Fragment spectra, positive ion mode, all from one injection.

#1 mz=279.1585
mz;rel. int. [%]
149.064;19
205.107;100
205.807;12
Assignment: Composition C16H23O4+; not identified further. This scan alone may not settle the call. Much of the strong signal is not assigned to this ion. It comes off at 25.6 min.

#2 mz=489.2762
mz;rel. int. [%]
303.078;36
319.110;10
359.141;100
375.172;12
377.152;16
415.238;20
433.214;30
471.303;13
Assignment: Precursor loses C4H8 to 433.214. Candidate ion formulas, none certain: C28H42O5P+ 0.21. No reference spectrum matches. It comes off at 25.7 min.

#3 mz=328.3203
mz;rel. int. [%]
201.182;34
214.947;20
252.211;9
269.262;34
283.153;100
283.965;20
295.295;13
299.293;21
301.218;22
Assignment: Composition C20H42NO2+; not identified further. Much of the strong signal is not assigned to this ion. It comes off at 25.7 min.

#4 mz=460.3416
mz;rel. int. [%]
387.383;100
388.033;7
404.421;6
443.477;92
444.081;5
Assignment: Composition C28H46NO4+; not identified further. This scan alone may not settle the call. Much of the strong signal is not assigned to this ion. It comes off at 25.7 min.

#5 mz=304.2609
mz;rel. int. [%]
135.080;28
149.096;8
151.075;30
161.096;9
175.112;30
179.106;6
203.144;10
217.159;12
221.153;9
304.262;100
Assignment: Tentative composition C18H35NNaO+. This ion alone may not settle the call. It comes off at 25.8 min.

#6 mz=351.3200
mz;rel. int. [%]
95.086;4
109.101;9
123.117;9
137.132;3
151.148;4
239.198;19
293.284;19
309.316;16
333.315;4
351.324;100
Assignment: Fragments with one fitting formula: 151.148 C11H19+, 137.132 C10H17+, 123.117 C9H15+, 109.101 C8H13+, 95.086 C7H11+. No confident formula. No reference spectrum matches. It comes off at 25.8 min.

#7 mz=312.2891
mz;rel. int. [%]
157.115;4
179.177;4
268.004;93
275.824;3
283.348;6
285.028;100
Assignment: Composition C19H38NO2+; not identified further. Much of the strong signal is not assigned to this ion. It comes off at 25.8 min.

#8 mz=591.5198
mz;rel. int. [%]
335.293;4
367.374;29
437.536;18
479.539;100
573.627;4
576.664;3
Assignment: Reads as inorganic or metal-containing ion. (p = 0.65). It comes off at 25.8 min.

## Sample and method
Sample origin: Homo sapiens
MS platform: LTQ Orbitrap Velos
Method: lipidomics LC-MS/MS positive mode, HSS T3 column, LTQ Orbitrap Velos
Time: 12 h
Treatment: icMERS-CoV infection
Material: primary human airway epithelial cells
Data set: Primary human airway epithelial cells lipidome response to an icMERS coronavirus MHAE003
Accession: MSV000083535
